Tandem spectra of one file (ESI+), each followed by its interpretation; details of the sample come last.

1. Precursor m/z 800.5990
73.0277/1.20%; 86.0958/3.20% = C5H12N+; 104.1064/58.30% = C5H14NO+; 105.1097/3.85%; 132.1013/22.95% = C6H14NO2+; 133.1042/1.54%; 178.1068/4.50% = C7H16NO4+; 472.3622/2.80% = C26H50NO6+; 544.3627/2.21%; 800.6021/100.00% = C48H82NO8+ (precursor)
Call: Tentative composition C48H82NO8+. It comes off at 1305 s.

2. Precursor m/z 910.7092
104.1063/45.12% = C5H14NO+; 132.1011/14.99% = C6H14NO2+; 178.1063/2.58% = C7H16NO4+; 910.7097/100.00% = C56H96NO8+ (precursor)
Call: Tentative composition C56H96NO8+. It comes off at 1305 s.

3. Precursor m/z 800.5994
86.0958/3.34% = C5H12N+; 104.1065/67.38% = C5H14NO+; 105.1099/4.44%; 132.1013/25.98% = C6H14NO2+; 133.1045/1.77%; 178.1070/4.88% = C7H16NO4+; 184.0732/2.05%; 472.3628/2.75% = C26H50NO6+; 544.3630/2.20%; 800.6025/100.00% = C48H82NO8+ (precursor)
Call: Tentative composition C48H82NO8+. It comes off at 1317 s.

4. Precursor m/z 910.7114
104.1064/56.01% = C5H14NO+; 132.1013/18.03% = C6H14NO2+; 178.1075/2.83% = C7H16NO4+; 910.7106/100.00% = C56H96NO8+ (precursor)
Call: Tentative composition C56H96NO8+. It comes off at 1317 s.

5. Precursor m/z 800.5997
86.0959/3.86% = C5H12N+; 104.1064/72.12% = C5H14NO+; 105.1098/5.06%; 132.1013/28.30% = C6H14NO2+; 133.1047/1.93%; 178.1070/5.87% = C7H16NO4+; 184.0728/2.59%; 472.3629/3.34% = C26H50NO6+; 544.3632/2.46%; 800.6025/100.00% = C48H82NO8+ (precursor)
Call: Tentative composition C48H82NO8+. It comes off at 1318 s.

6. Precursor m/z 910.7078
104.1065/41.60% = C5H14NO+; 132.1014/12.57% = C6H14NO2+; 178.1075/2.15% = C7H16NO4+; 910.7112/100.00% = C56H96NO8+ (precursor)
Call: Tentative composition C56H96NO8+. It comes off at 1318 s.

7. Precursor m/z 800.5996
86.0958/3.69% = C5H12N+; 104.1065/75.59% = C5H14NO+; 105.1097/4.63%; 132.1012/28.39% = C6H14NO2+; 178.1070/5.59% = C7H16NO4+; 184.0727/2.74%; 472.3621/3.00%; 544.3639/2.17%; 800.6023/100.00% = C48H82NO8+ (precursor)
Call: Tentative composition C48H82NO8+. It comes off at 1320 s.

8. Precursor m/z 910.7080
104.1063/44.56% = C5H14NO+; 132.1012/14.89% = C6H14NO2+; 178.1070/1.95% = C7H16NO4+; 910.7101/100.00% = C56H96NO8+ (precursor)
Call: Tentative composition C56H96NO8+. It comes off at 1320 s.

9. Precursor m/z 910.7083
104.1064/49.24% = C5H14NO+; 132.1013/15.89% = C6H14NO2+; 178.1068/2.78% = C7H16NO4+; 910.7104/100.00% = C56H96NO8+ (precursor)
Call: Tentative composition C56H96NO8+. It comes off at 1332 s.

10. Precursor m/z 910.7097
104.1064/48.80% = C5H14NO+; 132.1011/14.99% = C6H14NO2+; 178.1069/2.27% = C7H16NO4+; 500.3942/1.22%; 910.7097/100.00% = C56H96NO8+ (precursor)
Call: Tentative composition C56H96NO8+. It comes off at 1334 s.

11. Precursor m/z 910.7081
104.1064/42.63% = C5H14NO+; 132.1012/13.76% = C6H14NO2+; 178.1081/1.88% = C7H16NO4+; 910.7100/100.00% = C56H96NO8+ (precursor)
Call: Tentative composition C56H96NO8+. It comes off at 1335 s.

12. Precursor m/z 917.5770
503.2436/4.83%; 552.2727/10.91%; 579.2595/20.70% = C34H35N4O5+; 607.2545/9.89% = C35H35N4O6+; 639.2805/17.19% = C36H39N4O7+; 885.5513/7.45% = C55H73N4O6+ (CH4O lost); 917.5771/100.00% = C56H77N4O7+ (precursor)
Call: C56H77N4O7+; most likely C56H76N4O7 as [M+H]+. No structure assigned. This scan alone may not settle the call. Estimated probability 0.74. It comes off at 1339 s.
Possible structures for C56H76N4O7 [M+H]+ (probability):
C=Cc1c(C)c2cc3nc(c4c5nc(cc6[nH]c(cc1[nH]2)c(C)c6CC)C(C)=C5C(=O)OC4(OC)C(=O)OC)C(CCC(=O)OCC=C(C)CCCC(C)CCCC(C)CCCC(C)C)C3C 0.29
C=Cc1c2[nH]c(c1C)C=C1N=C(C(=C(O)C(=O)OC)C3=NC(=CC4=NC(=C2)C(C)=C4CC)C(C)=C3C(=O)OC)C(CCC(=O)OCC=C(C)CCCC(C)CCCC(C)CCCC(C)C)C1C 0.20
something else 0.51

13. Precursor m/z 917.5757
503.2439/5.42%; 552.2719/10.42%; 565.2442/11.59% = C33H33N4O5+; 579.2598/25.20% = C34H35N4O5+; 607.2542/13.05% = C35H35N4O6+; 639.2798/21.15% = C36H39N4O7+; 885.5508/8.28% = C55H73N4O6+ (CH4O lost); 917.5765/100.00% = C56H77N4O7+ (precursor)
Call: [M+H]+ of C56H76N4O7; a weak lead is C=Cc1c(C)c2cc3nc(c4c5nc(cc6[nH]c(cc1[nH]2)c(C)c6CC)C(C)=C5C(=O)OC4(OC)C(=O)OC)C(CCC(=O)OCC=C(C)CCCC(C)CCCC(C)CCCC(C)C)C3C or something close to it. This scan alone may not settle the call. Estimated probability 0.60. It comes off at 1342 s.
Possible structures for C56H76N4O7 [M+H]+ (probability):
C=Cc1c(C)c2cc3nc(c4c5nc(cc6[nH]c(cc1[nH]2)c(C)c6CC)C(C)=C5C(=O)OC4(OC)C(=O)OC)C(CCC(=O)OCC=C(C)CCCC(C)CCCC(C)CCCC(C)C)C3C 0.60
something else 0.40

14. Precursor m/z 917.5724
503.2435/5.16%; 552.2720/8.86%; 565.2424/9.28% = C33H33N4O5+; 579.2593/20.67% = C34H35N4O5+; 607.2546/12.37% = C35H35N4O6+; 639.2807/17.90% = C36H39N4O7+; 885.5498/7.93% = C55H73N4O6+ (CH4O lost); 917.5751/100.00% = C56H77N4O7+ (precursor)
Call: Tentative composition C56H77N4O7+. This scan alone may not settle the call. Estimated probability 0.65. It comes off at 1344 s.
Possible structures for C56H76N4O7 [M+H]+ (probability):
C=Cc1c(C)c2cc3nc(c4c5nc(cc6[nH]c(cc1[nH]2)c(C)c6CC)C(C)=C5C(=O)OC4(OC)C(=O)OC)C(CCC(=O)OCC=C(C)CCCC(C)CCCC(C)CCCC(C)C)C3C 0.26
C=Cc1c2[nH]c(c1C)C=C1N=C(C(=C(O)C(=O)OC)C3=NC(=CC4=NC(=C2)C(C)=C4CC)C(C)=C3C(=O)OC)C(CCC(=O)OCC=C(C)CCCC(C)CCCC(C)CCCC(C)C)C1C 0.17
something else 0.57

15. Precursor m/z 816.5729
104.1063/10.38% = C5H14NO+; 184.0727/100.00%; 620.4268/2.70%; 814.6157/28.86%
Call: Likely the lipid PC 36:3;O2 (C44H82NO10P, [M+H]+). Estimated probability 0.82. It comes off at 1346 s.

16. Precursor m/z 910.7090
104.1064/46.61% = C5H14NO+; 132.1013/14.17% = C6H14NO2+; 178.1070/2.62% = C7H16NO4+; 910.7107/100.00% = C56H96NO8+ (precursor)
Call: Tentative composition C56H96NO8+. It comes off at 1347 s.

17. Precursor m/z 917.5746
503.2451/5.43%; 552.2713/8.88%; 565.2443/9.41% = C33H33N4O5+; 579.2598/21.45% = C34H35N4O5+; 607.2540/12.26% = C35H35N4O6+; 639.2804/18.49% = C36H39N4O7+; 917.5768/100.00% = C56H77N4O7+ (precursor)
Call: Tentative composition C56H77N4O7+. Estimated probability 0.63. It comes off at 1348 s.
Possible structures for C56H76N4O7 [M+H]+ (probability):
C=Cc1c(C)c2cc3nc(c4c5nc(cc6[nH]c(cc1[nH]2)c(C)c6CC)C(C)=C5C(=O)OC4(OC)C(=O)OC)C(CCC(=O)OCC=C(C)CCCC(C)CCCC(C)CCCC(C)C)C3C 0.50
something else 0.50

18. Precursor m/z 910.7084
104.1064/44.17% = C5H14NO+; 132.1013/13.85% = C6H14NO2+; 178.1071/2.01% = C7H16NO4+; 910.7097/100.00% = C56H96NO8+ (precursor)
Call: Tentative composition C56H96NO8+. It comes off at 1350 s.

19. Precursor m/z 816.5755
104.1067/11.47% = C5H14NO+; 184.0728/100.00%; 620.4256/3.28%; 814.6169/26.05%
Call: Likely the lipid PC 36:3;O2 (C44H82NO10P, [M+H]+). Estimated probability 0.82. It comes off at 1354 s.

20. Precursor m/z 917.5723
503.2450/4.96%; 552.2698/10.01% = C30H38N3O7+; 565.2445/8.86% = C33H33N4O5+; 579.2603/21.20% = C34H35N4O5+; 607.2532/11.77% = C35H35N4O6+; 639.2809/17.41% = C36H39N4O7+; 885.5504/7.32% = C55H73N4O6+ (CH4O lost); 917.5757/100.00% = C56H77N4O7+ (precursor)
Call: [M+H]+ of C56H76N4O7; a weak lead is C=Cc1c(C)c2cc3nc(c4c5nc(cc6[nH]c(cc1[nH]2)c(C)c6CC)C(C)=C5C(=O)OC4(OC)C(=O)OC)C(CCC(=O)OCC=C(C)CCCC(C)CCCC(C)CCCC(C)C)C3C or something close to it. This scan alone may not settle the call. Estimated probability 0.50. It comes off at 1359 s.
Possible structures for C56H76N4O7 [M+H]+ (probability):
C=Cc1c(C)c2cc3nc(c4c5nc(cc6[nH]c(cc1[nH]2)c(C)c6CC)C(C)=C5C(=O)OC4(OC)C(=O)OC)C(CCC(=O)OCC=C(C)CCCC(C)CCCC(C)CCCC(C)C)C3C 0.50
something else 0.50

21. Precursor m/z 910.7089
104.1064/48.90% = C5H14NO+; 132.1014/15.16% = C6H14NO2+; 178.1074/3.02% = C7H16NO4+; 910.7108/100.00% = C56H96NO8+ (precursor)
Call: Tentative composition C56H96NO8+. It comes off at 1363 s.

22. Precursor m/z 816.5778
104.1067/8.33% = C5H14NO+; 184.0729/100.00%; 660.4585/3.93%; 814.6159/17.81%
Call: Likely the lipid PC 36:3;O2 (C44H82NO10P, [M+H]+). This scan alone may not settle the call. Estimated probability 0.71. It comes off at 1363 s.

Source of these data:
Species: Orbicella faveolata
MS platform: impact II
Preparation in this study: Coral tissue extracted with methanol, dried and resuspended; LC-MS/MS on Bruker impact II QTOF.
Sample metadata: setting: ECA; time: Fall; material: coral tissue extract; health: healthy (SCTLD absent)
Title: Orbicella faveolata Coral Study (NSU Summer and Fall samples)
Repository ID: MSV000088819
